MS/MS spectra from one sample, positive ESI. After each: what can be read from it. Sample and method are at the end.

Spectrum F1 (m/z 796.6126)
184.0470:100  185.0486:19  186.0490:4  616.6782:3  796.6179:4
Tentative composition C46H85NO7P+. What was isolated is the M+2 isotope of that ion. Observed at 1216 s.

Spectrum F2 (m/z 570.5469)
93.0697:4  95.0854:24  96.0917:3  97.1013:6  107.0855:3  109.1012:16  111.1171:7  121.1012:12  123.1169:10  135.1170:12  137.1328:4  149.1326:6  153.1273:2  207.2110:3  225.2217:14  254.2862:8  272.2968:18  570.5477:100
Small ions: 153.1273 C10H17O+, 149.1326 C11H17+, 137.1328 C10H17+, 135.1170 C10H15+, 123.1169 C9H15+, 121.1012 C9H13+, 111.1171 C8H15+, 109.1012 C8H13+, 107.0855 C8H11+, 97.1013 C7H13+, 95.0854 C7H11+, 93.0697 C7H9+. Observed at 1199 s.

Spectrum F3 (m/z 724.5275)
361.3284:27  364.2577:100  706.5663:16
Ion formula C41H75NO7P+; adduct and structure open. This scan alone may not settle the call. Observed at 1215 s.

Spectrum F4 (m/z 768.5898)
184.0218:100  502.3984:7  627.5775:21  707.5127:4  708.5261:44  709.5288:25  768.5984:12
Tentative composition C44H83NO7P+. This scan alone may not settle the call. Some main peaks are unassigned, so the spectrum may be mixed. Observed at 1220 s.

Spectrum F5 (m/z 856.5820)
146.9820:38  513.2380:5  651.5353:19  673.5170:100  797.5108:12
Tentatively the lipid PC 40:6 (C48H84NO8P, [M+Na]+). Observed at 1218 s.
Assigned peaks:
m/z 146.9820 C2H5NaO4P+
m/z 513.2380 C27H39NaO6P+
m/z 797.5108 C45H75NaO8P+ (C3H9N lost)

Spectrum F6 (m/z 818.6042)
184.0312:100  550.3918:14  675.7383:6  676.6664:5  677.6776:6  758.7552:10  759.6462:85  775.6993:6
Tentative composition C48H85NO7P+. This scan alone may not settle the call. Observed at 1273 s.

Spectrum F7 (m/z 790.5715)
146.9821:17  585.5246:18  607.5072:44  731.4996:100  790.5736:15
Ion C44H82NNaO7P+, likely [M+Na]+ of C44H82NO7P; structure open. Likely class: Glycerophospholipids. Observed at 1202 s.
Assigned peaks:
m/z 146.9821 C2H5NaO4P+
m/z 731.4996 C41H73NaO7P+ (C3H9N lost)
m/z 790.5736 precursor

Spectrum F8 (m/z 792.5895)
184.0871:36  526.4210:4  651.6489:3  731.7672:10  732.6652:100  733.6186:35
Tentative composition C46H83NO7P+. Some main peaks are unassigned, so the spectrum may be mixed. Observed at 1208 s.

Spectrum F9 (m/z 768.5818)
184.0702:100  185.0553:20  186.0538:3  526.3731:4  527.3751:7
Tentative composition C44H81NO7P+. What was isolated is the M+2 isotope of that ion. Observed at 1183 s.

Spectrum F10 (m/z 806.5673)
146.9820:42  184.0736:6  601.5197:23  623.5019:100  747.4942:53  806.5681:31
Probably PC 36:3, C44H82NO8P, as [M+Na]+. Observed at 1185 s.
Assigned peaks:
m/z 146.9820 C2H5NaO4P+
m/z 747.4942 C41H73NaO8P+ (C3H9N lost)
m/z 806.5681 precursor

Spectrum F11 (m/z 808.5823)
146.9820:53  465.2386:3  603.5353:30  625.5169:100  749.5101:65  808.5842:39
Tentative composition C44H84NNaO8P+. Likely class: Glycerophospholipids. Observed at 1254 s.
Assigned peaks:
m/z 146.9820 C2H5NaO4P+
m/z 749.5101 C41H75NaO8P+ (C3H9N lost)
m/z 808.5842 precursor

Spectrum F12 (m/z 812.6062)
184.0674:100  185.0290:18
Tentative composition C46H85NO8P+. What was isolated is the M+2 isotope of that ion. Observed at 1211 s.

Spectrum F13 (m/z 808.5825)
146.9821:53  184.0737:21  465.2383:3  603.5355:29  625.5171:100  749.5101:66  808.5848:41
Tentative composition C44H84NNaO8P+. Likely class: Glycerophospholipids. Observed at 1275 s.
Assigned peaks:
m/z 146.9821 C2H5NaO4P+
m/z 603.5355 C39H71O4+
m/z 749.5101 C41H75NaO8P+ (C3H9N lost)
m/z 808.5848 precursor

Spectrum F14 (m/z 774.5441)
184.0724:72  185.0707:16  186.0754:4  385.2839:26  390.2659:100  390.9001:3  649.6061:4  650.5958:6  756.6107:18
Tentative composition C45H77NO7P+. This scan alone may not settle the call. Observed at 1198 s.

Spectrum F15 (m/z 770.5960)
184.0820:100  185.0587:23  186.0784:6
Tentative composition C44H83NO7P+. What was isolated is the M+2 isotope of that ion. Observed at 1209 s.

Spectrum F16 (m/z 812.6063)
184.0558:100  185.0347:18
Tentative composition C46H85NO8P+. What was isolated is the M+2 isotope of that ion. Observed at 1186 s.

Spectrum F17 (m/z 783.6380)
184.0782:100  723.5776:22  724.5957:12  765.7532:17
Ion formula C45H88N2O6P+; adduct and structure open. This scan alone may not settle the call. Some main peaks are unassigned, so the spectrum may be mixed. Observed at 1246 s.

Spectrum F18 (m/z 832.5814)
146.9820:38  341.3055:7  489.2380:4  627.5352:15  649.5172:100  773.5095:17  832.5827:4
Tentatively the lipid PC 38:4 (C46H84NO8P, [M+Na]+). Observed at 1244 s.
Assigned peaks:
m/z 146.9820 C2H5NaO4P+
m/z 341.3055 C21H41O3+
m/z 489.2380 C25H39NaO6P+
m/z 773.5095 C43H75NaO8P+ (C3H9N lost)
m/z 832.5827 precursor

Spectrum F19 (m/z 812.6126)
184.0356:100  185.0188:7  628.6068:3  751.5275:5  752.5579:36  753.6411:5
Ion formula C46H87NO8P+; adduct and structure open. This scan alone may not settle the call. Observed at 1258 s.

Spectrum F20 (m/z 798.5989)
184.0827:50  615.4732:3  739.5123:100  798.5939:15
Tentative composition C45H85NO8P+. This scan alone may not settle the call. Observed at 1234 s.

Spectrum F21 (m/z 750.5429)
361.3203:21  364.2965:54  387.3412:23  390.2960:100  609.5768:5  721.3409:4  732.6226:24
Tentative composition C43H77NO7P+. This scan alone may not settle the call. Observed at 1222 s.

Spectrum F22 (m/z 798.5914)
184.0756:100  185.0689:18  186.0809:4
Tentative composition C45H83NO8P+. Observed at 1190 s.

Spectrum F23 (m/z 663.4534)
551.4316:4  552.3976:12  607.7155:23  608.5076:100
Ion formula C42H64O4P+; adduct and structure open. This scan alone may not settle the call. Some main peaks are unassigned, so the spectrum may be mixed. Observed at 1272 s.

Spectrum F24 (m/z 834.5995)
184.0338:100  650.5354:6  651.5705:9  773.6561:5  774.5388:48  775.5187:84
Tentative composition C48H85NO8P+. This scan alone may not settle the call. Observed at 1205 s.

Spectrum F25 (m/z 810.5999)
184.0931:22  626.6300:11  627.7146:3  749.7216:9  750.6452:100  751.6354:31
Tentative composition C46H85NO8P+. Some main peaks are unassigned, so the spectrum may be mixed. Observed at 1258 s.

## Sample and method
MS platform: LTQ Velos ETD
Run type: pooled QC
Method: LC-MS/MS lipidomics positive mode
Study: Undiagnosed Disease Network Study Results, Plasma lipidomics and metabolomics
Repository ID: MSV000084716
